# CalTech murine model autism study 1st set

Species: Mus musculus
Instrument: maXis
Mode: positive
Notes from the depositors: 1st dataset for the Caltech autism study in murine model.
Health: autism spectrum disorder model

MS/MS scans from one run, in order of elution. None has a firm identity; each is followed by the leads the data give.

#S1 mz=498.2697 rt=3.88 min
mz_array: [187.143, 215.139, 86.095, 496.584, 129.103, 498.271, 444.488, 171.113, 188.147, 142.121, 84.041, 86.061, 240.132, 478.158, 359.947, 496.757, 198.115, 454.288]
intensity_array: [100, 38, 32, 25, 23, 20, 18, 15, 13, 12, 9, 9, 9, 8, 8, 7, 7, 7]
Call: By mass alone: 86.095 C5H12N+, 86.061 C4H8NO+. Commonly read as 86.095 (leucine or isoleucine immonium), though other structures fit.

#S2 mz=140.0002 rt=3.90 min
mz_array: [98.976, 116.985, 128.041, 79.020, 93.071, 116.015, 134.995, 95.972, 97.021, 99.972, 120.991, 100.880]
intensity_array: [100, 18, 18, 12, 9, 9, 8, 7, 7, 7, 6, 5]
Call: Ion formula probably C2H6NO4S+. This scan alone may not settle the call.

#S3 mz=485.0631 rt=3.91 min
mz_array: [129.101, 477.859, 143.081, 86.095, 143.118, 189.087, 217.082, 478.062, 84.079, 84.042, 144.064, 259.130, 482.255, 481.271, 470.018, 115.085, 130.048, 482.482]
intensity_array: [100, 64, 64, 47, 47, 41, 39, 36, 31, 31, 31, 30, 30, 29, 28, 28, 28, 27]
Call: By mass alone: 143.118 C7H15N2O+, 115.085 C5H11N2O+, 86.095 C5H12N+. Commonly read as 86.095 (leucine or isoleucine immonium), though other structures fit.

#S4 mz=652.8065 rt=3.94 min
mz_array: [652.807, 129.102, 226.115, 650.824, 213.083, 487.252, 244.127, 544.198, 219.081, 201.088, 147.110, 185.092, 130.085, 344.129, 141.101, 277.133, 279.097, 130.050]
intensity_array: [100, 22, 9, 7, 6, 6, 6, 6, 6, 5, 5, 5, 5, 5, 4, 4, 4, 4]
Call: By mass alone: 130.050 C5H8NO3+, 129.102 C6H13N2O+.

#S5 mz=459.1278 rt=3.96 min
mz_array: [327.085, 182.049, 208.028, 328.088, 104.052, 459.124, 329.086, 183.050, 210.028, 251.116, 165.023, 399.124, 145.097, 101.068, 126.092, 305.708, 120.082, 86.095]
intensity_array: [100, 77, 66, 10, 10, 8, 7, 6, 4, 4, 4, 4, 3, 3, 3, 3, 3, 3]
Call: Precursor loses C5H8O4 to 327.085. Peaks explained: 182.049 C6H8N5S+, 104.052 C4H10NS+. [M+H]+ of C16H22N6O8S, probably CSc1nc(NC(=O)NC(C(=O)O)C(C)O)c2ncn(C3OC(CO)C(O)C3O)c2n1.
Chance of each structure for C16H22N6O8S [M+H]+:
  CSc1nc(NC(=O)NC(C(=O)O)C(C)O)c2ncn(C3OC(CO)C(O)C3O)c2n1: 0.71
  something else: 0.29

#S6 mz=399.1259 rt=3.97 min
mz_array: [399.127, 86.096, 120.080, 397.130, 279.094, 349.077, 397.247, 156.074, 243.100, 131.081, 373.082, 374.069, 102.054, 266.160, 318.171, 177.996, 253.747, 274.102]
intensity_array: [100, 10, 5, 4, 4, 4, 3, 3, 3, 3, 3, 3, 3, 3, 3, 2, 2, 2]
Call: Likely Riboflavin, Cc1cc2nc3c(=O)[nH]c(=O)nc-3n(CC(O)C(O)C(O)CO)c2cc1C or a close isomer (C17H20N4O6, [M+Na]+). This ion alone may not settle the call.

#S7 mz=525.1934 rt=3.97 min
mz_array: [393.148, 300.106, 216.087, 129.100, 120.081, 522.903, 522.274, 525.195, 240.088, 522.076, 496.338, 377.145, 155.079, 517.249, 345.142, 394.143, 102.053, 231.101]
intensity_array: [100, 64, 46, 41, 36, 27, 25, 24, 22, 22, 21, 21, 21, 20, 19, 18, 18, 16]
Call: Precursor loses C5H8O4 to 393.148. Ion formula probably C21H29N6O10+.
Chance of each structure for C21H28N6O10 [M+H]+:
  COC(=O)NC(C(=O)OC)C(O)Cc1c(C)nc2n(C)c3c(ncn3C3OC(CO)C(O)C3O)c(=O)n12: 0.39
  something else: 0.61

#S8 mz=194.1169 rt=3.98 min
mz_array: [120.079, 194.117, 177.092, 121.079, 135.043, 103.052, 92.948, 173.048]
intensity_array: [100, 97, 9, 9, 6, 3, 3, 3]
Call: The ion is C11H16NO2+. This scan alone may not settle the call. Some main peaks are unassigned, so the spectrum may be mixed.

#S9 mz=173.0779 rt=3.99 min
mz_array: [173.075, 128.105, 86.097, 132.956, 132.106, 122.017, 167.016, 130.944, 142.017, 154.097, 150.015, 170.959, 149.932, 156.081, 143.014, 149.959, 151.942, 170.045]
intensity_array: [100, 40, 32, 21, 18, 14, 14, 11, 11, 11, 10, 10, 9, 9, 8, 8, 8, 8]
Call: Not annotated.

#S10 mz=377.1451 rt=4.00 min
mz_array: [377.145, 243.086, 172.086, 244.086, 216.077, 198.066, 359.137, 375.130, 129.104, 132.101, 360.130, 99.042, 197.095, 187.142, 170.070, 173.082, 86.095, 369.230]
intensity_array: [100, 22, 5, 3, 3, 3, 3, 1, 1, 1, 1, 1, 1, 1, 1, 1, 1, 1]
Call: Fragments: 244.086 C16H10N3+, 172.086 C10H10N3+. [M+H]+ of C17H20N4O6; best candidate, uncertain: Riboflavin, Cc1cc2nc3c(=O)[nH]c(=O)nc-3n(CC(O)C(O)C(O)CO)c2cc1C. Class: Pteridines and derivatives.
Chance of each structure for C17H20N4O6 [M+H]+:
  Riboflavin, Cc1cc2nc3c(=O)[nH]c(=O)nc-3n(CC(O)C(O)C(O)CO)c2cc1C: 0.68
  something else: 0.32

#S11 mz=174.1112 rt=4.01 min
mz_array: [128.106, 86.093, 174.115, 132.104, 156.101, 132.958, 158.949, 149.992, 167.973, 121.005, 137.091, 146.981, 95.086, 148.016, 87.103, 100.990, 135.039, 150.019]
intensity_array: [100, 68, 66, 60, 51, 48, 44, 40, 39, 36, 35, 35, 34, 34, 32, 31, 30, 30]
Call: Precursor loses CH2O2 to 128.106. Likely formula C8H15NO3 ([M+H]+, ion C8H16NO3+).

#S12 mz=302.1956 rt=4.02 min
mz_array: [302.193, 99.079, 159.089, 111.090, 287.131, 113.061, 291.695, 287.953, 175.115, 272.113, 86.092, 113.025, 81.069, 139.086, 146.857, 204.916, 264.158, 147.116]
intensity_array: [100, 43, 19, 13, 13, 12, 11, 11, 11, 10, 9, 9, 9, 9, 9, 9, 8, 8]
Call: Ion formula probably C15H28NO5+. This scan alone may not settle the call.

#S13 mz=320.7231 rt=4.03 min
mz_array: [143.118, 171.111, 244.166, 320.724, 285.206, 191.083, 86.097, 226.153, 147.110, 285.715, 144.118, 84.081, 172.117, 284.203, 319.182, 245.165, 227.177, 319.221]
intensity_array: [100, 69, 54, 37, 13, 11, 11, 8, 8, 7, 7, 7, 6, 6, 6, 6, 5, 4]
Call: By mass alone: 86.097 C5H12N+, 84.081 C5H10N+.

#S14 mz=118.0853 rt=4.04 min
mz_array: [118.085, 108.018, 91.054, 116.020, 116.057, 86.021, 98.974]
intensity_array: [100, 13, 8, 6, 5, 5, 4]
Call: Ion formula probably C5H12NO2+. This scan alone may not settle the call.

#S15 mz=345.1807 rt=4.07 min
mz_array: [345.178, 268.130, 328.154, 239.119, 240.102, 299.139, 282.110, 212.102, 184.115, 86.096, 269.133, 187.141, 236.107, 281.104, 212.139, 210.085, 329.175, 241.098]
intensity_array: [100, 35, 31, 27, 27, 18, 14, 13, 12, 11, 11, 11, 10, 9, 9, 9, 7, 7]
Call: Precursor loses NH3 to 328.154, C2H6O to 299.139. Ion formula probably C19H25N2O4+.
Chance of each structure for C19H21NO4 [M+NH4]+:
  6-Monoacetylmorphine, CC(=O)OC1C=CC2C3Cc4ccc(O)c5c4C2(CCN3C)C1O5: 0.07
  Naloxone, C=CCN1CCC23c4c5ccc(O)c4OC2C(=O)CCC3(O)C1C5: 0.03
  something else: 0.90

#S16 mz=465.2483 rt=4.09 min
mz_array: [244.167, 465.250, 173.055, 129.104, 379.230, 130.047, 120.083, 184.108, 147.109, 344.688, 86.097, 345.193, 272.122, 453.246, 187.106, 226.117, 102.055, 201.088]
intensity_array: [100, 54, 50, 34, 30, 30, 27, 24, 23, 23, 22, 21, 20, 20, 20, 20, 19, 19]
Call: By mass alone: 102.055 C4H8NO2+, 86.097 C5H12N+. Commonly read as 86.097 (leucine or isoleucine immonium), though other structures fit.

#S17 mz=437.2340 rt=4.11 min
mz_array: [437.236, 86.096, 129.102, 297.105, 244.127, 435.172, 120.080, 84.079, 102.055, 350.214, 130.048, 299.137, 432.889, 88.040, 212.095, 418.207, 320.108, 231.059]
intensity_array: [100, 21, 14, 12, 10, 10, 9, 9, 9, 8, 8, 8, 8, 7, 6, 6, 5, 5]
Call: By mass alone: 120.080 C8H10N+, 102.055 C4H8NO2+, 86.096 C5H12N+. Commonly read as 120.080 (phenylalanine immonium), 86.096 (leucine or isoleucine immonium), though other structures fit.

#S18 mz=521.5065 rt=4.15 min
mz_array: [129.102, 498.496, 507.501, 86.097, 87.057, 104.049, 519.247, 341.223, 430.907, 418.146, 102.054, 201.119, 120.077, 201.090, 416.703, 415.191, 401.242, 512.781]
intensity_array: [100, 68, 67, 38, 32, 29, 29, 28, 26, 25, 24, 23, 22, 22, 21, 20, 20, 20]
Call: By mass alone: 129.102 C6H13N2O+, 104.049 C7H6N+, 102.054 C4H8NO2+, 86.097 C5H12N+. Commonly read as 86.097 (leucine or isoleucine immonium), though other structures fit.

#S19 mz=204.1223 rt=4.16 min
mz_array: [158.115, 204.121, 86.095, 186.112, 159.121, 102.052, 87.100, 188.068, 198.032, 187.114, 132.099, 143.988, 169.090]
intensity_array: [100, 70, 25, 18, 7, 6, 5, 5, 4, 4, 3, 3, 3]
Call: Precursor loses CH2O2 to 158.115. The ion is C9H18NO4+. Class: Carboxylic acids and derivatives. This scan alone may not settle the call.

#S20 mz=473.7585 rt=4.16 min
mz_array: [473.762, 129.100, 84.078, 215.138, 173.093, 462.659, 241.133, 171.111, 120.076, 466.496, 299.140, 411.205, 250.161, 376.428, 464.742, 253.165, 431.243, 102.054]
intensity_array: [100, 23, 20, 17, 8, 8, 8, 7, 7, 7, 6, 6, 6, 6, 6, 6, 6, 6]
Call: By mass alone: 102.054 C4H8NO2+.

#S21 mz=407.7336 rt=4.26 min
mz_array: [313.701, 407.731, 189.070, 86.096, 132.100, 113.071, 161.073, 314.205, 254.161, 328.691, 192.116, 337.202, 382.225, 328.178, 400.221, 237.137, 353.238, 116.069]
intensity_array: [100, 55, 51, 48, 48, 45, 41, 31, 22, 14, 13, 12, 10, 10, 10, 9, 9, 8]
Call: By mass alone: 116.069 C5H10NO2+, 113.071 C5H9N2O+, 86.096 C5H12N+. Commonly read as 86.096 (leucine or isoleucine immonium), though other structures fit.

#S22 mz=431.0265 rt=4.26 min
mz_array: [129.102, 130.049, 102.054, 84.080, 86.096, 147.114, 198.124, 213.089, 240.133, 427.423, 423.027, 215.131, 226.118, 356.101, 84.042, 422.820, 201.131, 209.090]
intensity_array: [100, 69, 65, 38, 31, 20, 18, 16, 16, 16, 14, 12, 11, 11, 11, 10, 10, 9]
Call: By mass alone: 130.049 C5H8NO3+, 129.102 C6H13N2O+, 102.054 C4H8NO2+, 86.096 C5H12N+, 84.080 C5H10N+. Commonly read as 86.096 (leucine or isoleucine immonium), 84.080 (lysine or pipecolate immonium), though other structures fit.

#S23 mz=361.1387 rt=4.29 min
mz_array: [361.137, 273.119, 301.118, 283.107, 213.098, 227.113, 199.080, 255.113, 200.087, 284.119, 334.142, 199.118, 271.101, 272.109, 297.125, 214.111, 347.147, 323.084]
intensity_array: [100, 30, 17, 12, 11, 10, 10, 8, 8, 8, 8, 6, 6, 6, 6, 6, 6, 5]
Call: Precursor loses C2H4O2 to 301.118. Ion formula probably C18H21N2O6+. This scan alone may not settle the call.

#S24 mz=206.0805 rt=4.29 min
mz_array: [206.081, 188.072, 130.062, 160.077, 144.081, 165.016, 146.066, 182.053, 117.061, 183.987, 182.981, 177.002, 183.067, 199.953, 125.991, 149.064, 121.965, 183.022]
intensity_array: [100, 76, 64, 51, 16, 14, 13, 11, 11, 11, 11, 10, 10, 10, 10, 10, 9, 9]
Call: The ion is C11H12NO3+.

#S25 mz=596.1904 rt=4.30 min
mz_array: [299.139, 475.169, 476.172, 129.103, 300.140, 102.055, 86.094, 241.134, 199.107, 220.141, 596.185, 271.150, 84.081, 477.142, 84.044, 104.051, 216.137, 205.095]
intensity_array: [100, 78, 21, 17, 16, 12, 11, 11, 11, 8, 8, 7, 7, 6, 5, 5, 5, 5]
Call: By mass alone: 84.081 C5H10N+, 84.044 C4H6NO+.
